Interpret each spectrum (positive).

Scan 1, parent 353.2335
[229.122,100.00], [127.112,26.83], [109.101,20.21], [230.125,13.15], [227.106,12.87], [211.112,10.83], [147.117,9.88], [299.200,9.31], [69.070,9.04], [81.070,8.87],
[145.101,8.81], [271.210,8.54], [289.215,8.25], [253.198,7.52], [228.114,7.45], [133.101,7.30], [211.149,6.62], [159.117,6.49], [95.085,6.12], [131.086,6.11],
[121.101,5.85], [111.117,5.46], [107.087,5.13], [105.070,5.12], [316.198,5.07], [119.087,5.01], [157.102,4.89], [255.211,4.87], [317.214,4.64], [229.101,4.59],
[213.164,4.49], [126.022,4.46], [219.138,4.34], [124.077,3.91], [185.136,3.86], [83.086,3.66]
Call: Composition C20H33O5+; not identified further. This scan alone may not settle the call. Some main peaks are unassigned, so the spectrum may be mixed. It comes off at 3.2 min.

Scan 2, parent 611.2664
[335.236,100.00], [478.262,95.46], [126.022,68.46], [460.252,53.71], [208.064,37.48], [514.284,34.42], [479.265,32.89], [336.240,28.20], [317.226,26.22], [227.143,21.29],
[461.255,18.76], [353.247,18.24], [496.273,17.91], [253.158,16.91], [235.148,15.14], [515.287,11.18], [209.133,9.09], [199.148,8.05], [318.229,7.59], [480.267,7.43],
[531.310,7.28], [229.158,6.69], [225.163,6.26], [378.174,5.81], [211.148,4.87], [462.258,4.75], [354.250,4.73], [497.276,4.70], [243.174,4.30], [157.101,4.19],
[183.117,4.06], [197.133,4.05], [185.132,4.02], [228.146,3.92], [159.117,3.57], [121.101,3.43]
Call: C26H47N2O10S2+; most likely C26H43NO10S2 as [M+NH4]+. No structure assigned. Likely class: Steroids and steroid derivatives. It comes off at 3.1 min.
Peak formulas, by exact mass: 531.310: C26H47N2O7S+ loss of SO3 | 514.284: C26H44NO7S+ loss of H3NO3S | 496.273: C23H46NO6S2+ loss of C3HNO4 | 378.174: C16H28NO9+ | 243.174: C17H23O+ | 229.158: C16H21O+ | 227.143: C16H19O+ | 225.163: C17H21+ | 211.148: C16H19+ | 208.064: C7H14NO4S+ | 199.148: C15H19+ | 197.133: C15H17+ | 185.132: C14H17+ | 183.117: C14H15+ | 157.101: C12H13+ | 126.022: C2H8NO3S+

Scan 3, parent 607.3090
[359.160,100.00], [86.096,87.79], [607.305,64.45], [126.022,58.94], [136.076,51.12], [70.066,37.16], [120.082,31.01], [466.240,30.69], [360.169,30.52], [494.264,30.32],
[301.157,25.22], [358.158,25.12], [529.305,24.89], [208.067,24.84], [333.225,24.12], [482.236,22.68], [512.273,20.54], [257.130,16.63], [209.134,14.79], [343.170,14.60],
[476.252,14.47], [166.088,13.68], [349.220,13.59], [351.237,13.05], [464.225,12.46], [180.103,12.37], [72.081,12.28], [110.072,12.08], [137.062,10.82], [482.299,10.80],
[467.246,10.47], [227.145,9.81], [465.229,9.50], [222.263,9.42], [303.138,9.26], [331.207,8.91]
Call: By mass alone: 86.096 C5H12N+, 72.081 C4H10N+, 70.066 C4H8N+. Possible markers: 86.096 (leucine or isoleucine immonium), 70.066 (proline immonium). It comes off at 3.1 min.

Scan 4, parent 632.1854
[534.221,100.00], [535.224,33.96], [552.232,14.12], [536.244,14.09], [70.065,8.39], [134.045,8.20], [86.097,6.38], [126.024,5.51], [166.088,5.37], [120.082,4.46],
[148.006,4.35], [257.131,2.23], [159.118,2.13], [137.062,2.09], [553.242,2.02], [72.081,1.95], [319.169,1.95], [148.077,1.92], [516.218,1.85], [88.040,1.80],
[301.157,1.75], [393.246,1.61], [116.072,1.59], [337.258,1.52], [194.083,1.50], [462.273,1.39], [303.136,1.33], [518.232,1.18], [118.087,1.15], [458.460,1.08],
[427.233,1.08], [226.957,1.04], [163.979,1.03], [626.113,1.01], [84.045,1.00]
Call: Neutral losses: SO3 to 552.232. By mass alone: 86.097 C5H12N+, 70.065 C4H8N+. It comes off at 3.1 min.

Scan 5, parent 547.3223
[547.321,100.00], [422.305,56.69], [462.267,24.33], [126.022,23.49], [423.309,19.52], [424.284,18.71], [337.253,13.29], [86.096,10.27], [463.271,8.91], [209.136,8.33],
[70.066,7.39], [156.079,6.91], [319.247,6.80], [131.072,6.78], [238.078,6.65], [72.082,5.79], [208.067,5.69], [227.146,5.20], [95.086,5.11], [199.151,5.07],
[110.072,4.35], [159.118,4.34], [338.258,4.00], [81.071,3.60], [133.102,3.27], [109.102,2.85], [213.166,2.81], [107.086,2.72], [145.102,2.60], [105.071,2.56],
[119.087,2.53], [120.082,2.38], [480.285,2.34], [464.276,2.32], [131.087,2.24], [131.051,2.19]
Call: Ion formula probably C30H47N2O5S+. It comes off at 3.2 min.
Peak formulas, by exact mass: 547.321: C30H47N2O5S+ (precursor) | 462.267: C26H40NO4S+ loss of C4H7NO | 424.284: C27H38NO3+ loss of C3H9NO2S | 422.305: C28H40NO2+ loss of C2H7NO3S | 227.146: C13H23OS+ | 213.166: C13H25S+ | 209.136: C13H21S+ | 208.067: C10H12N2OS+• | 199.151: C12H23S+ | 145.102: C11H13+ | 133.102: C10H13+ | 131.072: C9H9N+• | 126.022: C2H8NO3S+ | 120.082: C8H10N+ | 119.087: C9H11+ | 109.102: C8H13+ | 107.086: C8H11+ | 105.071: C8H9+ | 95.086: C7H11+ | 86.096: C5H12N+ | 81.071: C6H9+ | 72.082: C4H10N+ | 70.066: C4H8N+

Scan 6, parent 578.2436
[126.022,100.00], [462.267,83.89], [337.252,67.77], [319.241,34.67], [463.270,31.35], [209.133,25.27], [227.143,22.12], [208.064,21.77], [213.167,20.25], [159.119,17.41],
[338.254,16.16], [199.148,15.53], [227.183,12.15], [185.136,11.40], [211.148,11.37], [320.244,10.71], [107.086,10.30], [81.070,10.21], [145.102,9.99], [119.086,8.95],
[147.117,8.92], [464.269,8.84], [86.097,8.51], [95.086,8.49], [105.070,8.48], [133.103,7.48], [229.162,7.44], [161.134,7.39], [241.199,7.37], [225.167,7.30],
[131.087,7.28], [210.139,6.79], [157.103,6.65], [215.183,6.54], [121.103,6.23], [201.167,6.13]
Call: [M+H-H2O]+ of C26H45NO10S2; a weak lead is 3-Sulfocholyltaurine, CC(CCC(=O)NCCS(=O)(=O)O)C1CCC2C3C(O)CC4CC(OS(=O)(=O)O)CCC4(C)C3CC(O)C12C or something close to it. Likely class: Steroids and steroid derivatives. It comes off at 3.2 min.
Peak formulas, by exact mass: 462.267: C22H40NO9+ loss of C4H4S2 | 337.252: C24H33O+ | 319.241: C24H31+ | 241.199: C15H29S+ | 229.162: C13H25OS+ | 227.183: C14H27S+ | 227.143: C16H19O+ | 225.167: C14H25S+ | 215.183: C13H27S+ | 213.167: C13H25S+ | 211.148: C16H19+ | 209.133: C16H17+ | 208.064: C7H14NO4S+ | 201.167: C12H25S+ | 199.148: C15H19+ | 185.136: C11H21S+ | 147.117: C11H15+ | 145.102: C11H13+ | 126.022: C2H8NO3S+ | 119.086: C9H11+ | 107.086: C8H11+ | 105.070: C8H9+ | 95.086: C7H11+ | 86.097: C5H12N+ | 81.070: C6H9+
Possible structures (probability): 0.20 3-Sulfocholyltaurine, CC(CCC(=O)NCCS(=O)(=O)O)C1CCC2C3C(O)CC4CC(OS(=O)(=O)O)CCC4(C)C3CC(O)C12C as [M+H-H2O]+ | 0.07 CC(CCC(=O)NCCS(=O)(=O)O)C1CCC2C3C(OS(=O)(=O)O)CC4CC(O)CCC4(C)C3CC(O)C12C as [M+H-H2O]+ | 0.06 CC(CCC(=O)NCCS(=O)(=O)O)C1CCC2C3C(O)C=C4CC(OS(=O)(=O)O)CCC4(C)C3CCC12C as [M+H]+ | 0.67 none of these

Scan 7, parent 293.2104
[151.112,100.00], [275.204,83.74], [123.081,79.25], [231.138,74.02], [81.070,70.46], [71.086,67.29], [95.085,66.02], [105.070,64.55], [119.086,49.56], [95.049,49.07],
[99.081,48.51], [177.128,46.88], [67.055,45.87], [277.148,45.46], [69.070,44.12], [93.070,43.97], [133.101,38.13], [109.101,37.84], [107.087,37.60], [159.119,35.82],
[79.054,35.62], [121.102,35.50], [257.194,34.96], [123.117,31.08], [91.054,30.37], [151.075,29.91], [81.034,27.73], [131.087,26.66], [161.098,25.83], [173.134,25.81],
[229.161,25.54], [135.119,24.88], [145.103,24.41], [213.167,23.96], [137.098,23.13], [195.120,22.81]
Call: By mass alone: 133.101 C10H13+, 123.117 C9H15+, 121.102 C9H13+, 119.086 C9H11+, 109.101 C8H13+, 107.087 C8H11+, 105.070 C8H9+, 95.085 C7H11+, 93.070 C7H9+, 91.054 C7H7+, 81.070 C6H9+, 81.034 C5H5O+, 79.054 C6H7+, 71.086 C5H11+, 69.070 C5H9+, 67.055 C5H7+. Possible markers: 91.054 (benzyl or tropylium). It comes off at 3.1 min.

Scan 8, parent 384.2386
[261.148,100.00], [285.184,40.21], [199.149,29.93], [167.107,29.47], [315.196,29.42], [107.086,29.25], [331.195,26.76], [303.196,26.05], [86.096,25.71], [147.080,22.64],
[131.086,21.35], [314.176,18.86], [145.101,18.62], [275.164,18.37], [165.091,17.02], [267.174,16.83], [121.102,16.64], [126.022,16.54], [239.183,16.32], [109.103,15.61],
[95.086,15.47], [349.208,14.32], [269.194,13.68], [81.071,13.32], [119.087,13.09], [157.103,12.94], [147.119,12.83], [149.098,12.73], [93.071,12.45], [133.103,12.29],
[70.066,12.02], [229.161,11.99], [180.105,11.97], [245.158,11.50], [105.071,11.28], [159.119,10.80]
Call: Composition C20H34NO6+; not identified further. It comes off at 3.2 min.
Peak formulas, by exact mass: 314.176: C19H24NO3+ loss of CH10O3 | 303.196: C19H27O3+ loss of CH7NO3 | 285.184: C19H25O2+ loss of CH9NO4 | 275.164: C17H23O3+ loss of C3H11NO3 | 267.174: C19H23O+ loss of CH11NO5 | 199.149: C15H19+ loss of C5H15NO6 | 167.107: C10H15O2+ | 165.091: C10H13O2+ | 147.080: C10H11O+ | 145.101: C11H13+ | 131.086: C10H11+ | 121.102: C9H13+ | 107.086: C8H11+ | 105.071: C8H9+ | 95.086: C7H11+ | 93.071: C7H9+ | 81.071: C6H9+

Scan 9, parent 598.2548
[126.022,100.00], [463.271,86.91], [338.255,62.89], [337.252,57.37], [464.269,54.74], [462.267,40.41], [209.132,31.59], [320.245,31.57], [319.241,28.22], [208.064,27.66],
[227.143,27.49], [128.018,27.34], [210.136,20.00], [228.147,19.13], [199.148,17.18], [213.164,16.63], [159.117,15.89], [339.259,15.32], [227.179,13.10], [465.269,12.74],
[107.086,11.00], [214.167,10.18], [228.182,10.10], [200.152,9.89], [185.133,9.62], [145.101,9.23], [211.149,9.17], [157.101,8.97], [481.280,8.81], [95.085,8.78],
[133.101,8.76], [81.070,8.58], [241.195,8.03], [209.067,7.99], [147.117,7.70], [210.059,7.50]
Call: By mass alone: 159.117 C12H15+, 157.101 C12H13+, 147.117 C11H15+, 145.101 C11H13+, 133.101 C10H13+, 107.086 C8H11+, 95.085 C7H11+, 81.070 C6H9+. It comes off at 3.2 min.

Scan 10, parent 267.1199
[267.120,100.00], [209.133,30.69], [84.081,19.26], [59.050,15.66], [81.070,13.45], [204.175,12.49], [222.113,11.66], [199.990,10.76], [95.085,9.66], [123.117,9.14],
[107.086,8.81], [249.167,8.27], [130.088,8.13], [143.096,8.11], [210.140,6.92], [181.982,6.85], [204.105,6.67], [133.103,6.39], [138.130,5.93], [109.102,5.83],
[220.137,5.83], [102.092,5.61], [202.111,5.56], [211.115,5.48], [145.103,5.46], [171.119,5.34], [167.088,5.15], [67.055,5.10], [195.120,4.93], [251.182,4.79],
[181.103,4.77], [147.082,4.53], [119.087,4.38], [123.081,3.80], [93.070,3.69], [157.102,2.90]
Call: By mass alone: 157.102 C12H13+, 123.117 C9H15+, 123.081 C8H11O+, 107.086 C8H11+, 102.092 C5H12NO+, 95.085 C7H11+, 93.070 C7H9+, 84.081 C5H10N+, 81.070 C6H9+, 67.055 C5H7+, 59.050 C3H7O+. Possible markers: 84.081 (lysine or pipecolate immonium). It comes off at 3.1 min.

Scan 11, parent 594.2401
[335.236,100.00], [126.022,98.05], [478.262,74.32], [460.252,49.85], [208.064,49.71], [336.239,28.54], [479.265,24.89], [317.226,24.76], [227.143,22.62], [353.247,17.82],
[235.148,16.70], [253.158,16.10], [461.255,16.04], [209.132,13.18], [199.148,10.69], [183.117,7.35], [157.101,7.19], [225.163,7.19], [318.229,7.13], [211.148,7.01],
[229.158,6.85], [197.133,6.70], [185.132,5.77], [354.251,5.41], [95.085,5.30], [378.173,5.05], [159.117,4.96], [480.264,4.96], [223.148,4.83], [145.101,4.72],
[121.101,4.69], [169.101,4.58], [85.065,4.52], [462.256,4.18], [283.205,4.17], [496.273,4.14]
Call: C26H44NO10S2+; most likely C26H43NO10S2 as [M+H]+. No structure assigned. Likely class: Steroids and steroid derivatives. It comes off at 3.1 min.
Peak formulas, by exact mass: 496.273: C26H42NO6S+ loss of H2O4S | 480.264: C22H42NO8S+ loss of C4H2O2S | 460.252: C22H38NO9+ loss of C4H6OS2 | 378.173: C20H28NO4S+ | 353.247: C24H33O2+ | 335.236: C24H31O+ | 317.226: C24H29+ | 283.205: C20H27O+ | 253.158: C18H21O+ | 235.148: C18H19+ | 229.158: C16H21O+ | 227.143: C16H19O+ | 225.163: C17H21+ | 223.148: C17H19+ | 211.148: C16H19+ | 209.132: C16H17+ | 208.064: C7H14NO4S+ | 199.148: C15H19+ | 197.133: C15H17+ | 185.132: C14H17+ | 183.117: C14H15+ | 169.101: C13H13+ | 159.117: C12H15+ | 157.101: C12H13+ | 145.101: C11H13+ | 126.022: C2H8NO3S+ | 121.101: C9H13+ | 95.085: C7H11+ | 85.065: C5H9O+
Possible structures for C26H43NO10S2 [M+H]+ (probability): 0.04 CC(CCC(=O)NCCS(=O)(=O)O)C1CCC2C3C(=O)CC4CC(OS(=O)(=O)O)CCC4(C)C3CC(O)C12C (in silico) | 0.03 CC(CCC(=O)NCCS(=O)(=O)O)C1CCC2C3C(OS(=O)(=O)O)CC4CC(=O)CCC4(C)C3CC(O)C12C (in silico) | 0.03 CC(CCC(=O)NCCS(=O)(=O)O)C1CCC2C3C(O)CC4CC(=O)CCC4(C)C3CC(OS(=O)(=O)O)C12C (in silico) | 0.90 none of these

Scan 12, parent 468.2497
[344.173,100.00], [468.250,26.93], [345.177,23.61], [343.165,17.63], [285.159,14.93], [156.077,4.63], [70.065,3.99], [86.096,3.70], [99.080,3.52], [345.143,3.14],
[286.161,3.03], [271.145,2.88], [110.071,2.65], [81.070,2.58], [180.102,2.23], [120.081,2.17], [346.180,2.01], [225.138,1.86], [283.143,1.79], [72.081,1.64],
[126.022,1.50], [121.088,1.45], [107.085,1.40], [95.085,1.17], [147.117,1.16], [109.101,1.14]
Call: Ion formula probably C26H34N3O5+. The call may need more than this one scan. It comes off at 3.1 min.
Peak formulas, by exact mass: 468.250: C26H34N3O5+ (precursor) | 344.173: C19H24N2O4+• | 343.165: C19H23N2O4+ loss of C7H11NO | 285.159: C17H21N2O2+ loss of C9H13NO3 | 156.077: C6H10N3O2+

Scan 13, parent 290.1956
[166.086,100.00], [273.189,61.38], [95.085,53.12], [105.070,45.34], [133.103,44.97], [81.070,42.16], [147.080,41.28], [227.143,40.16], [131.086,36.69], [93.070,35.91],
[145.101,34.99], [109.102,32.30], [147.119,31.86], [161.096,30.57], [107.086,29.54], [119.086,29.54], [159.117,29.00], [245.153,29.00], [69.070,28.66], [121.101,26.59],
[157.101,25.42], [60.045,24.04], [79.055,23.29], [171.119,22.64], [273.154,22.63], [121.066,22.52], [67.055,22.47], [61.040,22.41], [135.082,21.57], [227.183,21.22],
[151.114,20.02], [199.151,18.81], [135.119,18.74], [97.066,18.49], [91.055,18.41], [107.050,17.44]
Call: Ion formula probably C14H28NO5+. This scan alone may not settle the call. It comes off at 3.1 min.

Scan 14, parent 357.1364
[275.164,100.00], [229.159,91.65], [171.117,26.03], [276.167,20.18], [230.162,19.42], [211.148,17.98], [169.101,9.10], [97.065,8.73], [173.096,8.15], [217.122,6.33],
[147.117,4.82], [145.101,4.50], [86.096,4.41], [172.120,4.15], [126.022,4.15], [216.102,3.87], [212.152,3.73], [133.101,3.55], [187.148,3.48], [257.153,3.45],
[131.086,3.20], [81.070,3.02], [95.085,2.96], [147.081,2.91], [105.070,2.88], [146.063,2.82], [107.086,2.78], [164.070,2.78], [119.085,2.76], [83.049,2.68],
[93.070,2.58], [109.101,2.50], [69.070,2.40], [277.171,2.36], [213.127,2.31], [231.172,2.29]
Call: By mass alone: 171.117 C13H15+, 169.101 C13H13+. Formula candidates: C13H27ClN2O5P+ 0.09. It comes off at 3.1 min.

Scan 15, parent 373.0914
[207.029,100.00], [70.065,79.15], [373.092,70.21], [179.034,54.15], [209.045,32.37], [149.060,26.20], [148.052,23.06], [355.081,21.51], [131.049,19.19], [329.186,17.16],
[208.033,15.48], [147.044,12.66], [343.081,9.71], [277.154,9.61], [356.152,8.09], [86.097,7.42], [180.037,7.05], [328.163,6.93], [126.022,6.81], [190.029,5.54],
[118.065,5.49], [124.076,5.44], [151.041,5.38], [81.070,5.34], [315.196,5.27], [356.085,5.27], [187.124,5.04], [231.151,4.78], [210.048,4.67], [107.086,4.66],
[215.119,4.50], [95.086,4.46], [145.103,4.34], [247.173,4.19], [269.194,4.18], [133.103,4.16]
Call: Neutral losses: H2O to 355.081. By mass alone: 118.065 C8H8N+, 86.097 C5H12N+, 81.070 C6H9+, 70.065 C4H8N+. Possible markers: 70.065 (proline immonium). Formula candidates: C11H21N2O10S+ 0.31. It comes off at 3.2 min.

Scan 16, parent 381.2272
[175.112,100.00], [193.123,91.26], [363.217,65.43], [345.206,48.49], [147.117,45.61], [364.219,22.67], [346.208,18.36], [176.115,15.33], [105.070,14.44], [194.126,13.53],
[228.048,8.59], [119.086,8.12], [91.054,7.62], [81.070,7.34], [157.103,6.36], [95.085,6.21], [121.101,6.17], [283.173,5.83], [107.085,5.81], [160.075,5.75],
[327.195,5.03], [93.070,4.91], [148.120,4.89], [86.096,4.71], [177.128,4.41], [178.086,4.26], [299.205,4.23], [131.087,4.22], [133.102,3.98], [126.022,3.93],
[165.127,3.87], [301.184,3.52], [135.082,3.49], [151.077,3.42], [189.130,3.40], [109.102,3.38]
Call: C21H33O6+; most likely C21H32O6 as [M+H]+. No structure assigned. It comes off at 3.1 min.
Peak formulas, by exact mass: 363.217: C21H31O5+ loss of H2O | 345.206: C21H29O4+ loss of 2 H2O | 327.195: C21H27O3+ loss of 3 H2O | 193.123: C12H17O2+ loss of C9H16O4 | 177.128: C12H17O+ | 175.112: C12H15O+ | 147.117: C11H15+ | 121.101: C9H13+ | 119.086: C9H11+ | 107.085: C8H11+ | 105.070: C8H9+ | 95.085: C7H11+ | 93.070: C7H9+ | 91.054: C7H7+ | 81.070: C6H9+

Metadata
Source: Mus musculus
MS platform: Q-Exactive
Preparation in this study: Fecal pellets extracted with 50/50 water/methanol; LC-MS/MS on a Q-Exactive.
Sample metadata: material: feces; genotype: LDLR knockout; treatment: room air control; medium: high-fat diet; dose: 6 weeks; latitude and longitude as deposited: 32.84 N, 117.26 W; time: collection 10; cage: 7; setting: On counter; extract: 50/50 water/methanol
Data set: Mouse Fecal Metabolites
Tags: Mouse, Fecal, Feces
